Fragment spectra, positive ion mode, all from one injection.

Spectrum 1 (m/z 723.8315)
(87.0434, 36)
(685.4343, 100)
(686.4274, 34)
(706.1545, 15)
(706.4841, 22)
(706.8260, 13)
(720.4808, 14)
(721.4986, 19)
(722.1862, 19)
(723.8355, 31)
Low-mass fragments fit 87.0434 C4H7O2+. Retention time: 10.6 min.

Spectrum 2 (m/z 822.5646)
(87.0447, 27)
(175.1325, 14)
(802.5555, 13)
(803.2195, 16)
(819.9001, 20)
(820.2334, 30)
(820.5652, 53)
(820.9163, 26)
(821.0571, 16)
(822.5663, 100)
Neutral losses: HF to 802.5555. Low-mass fragments fit 87.0447 C4H7O2+. Retention time: 10.8 min.

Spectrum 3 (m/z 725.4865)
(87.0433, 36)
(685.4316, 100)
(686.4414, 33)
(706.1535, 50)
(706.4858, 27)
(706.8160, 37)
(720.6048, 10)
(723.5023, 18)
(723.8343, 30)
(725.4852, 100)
Low-mass fragments fit 87.0433 C4H7O2+. Retention time: 10.6 min.

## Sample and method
MS platform: maXis
Run type: blank
Title: Danone fermentation study
Accession: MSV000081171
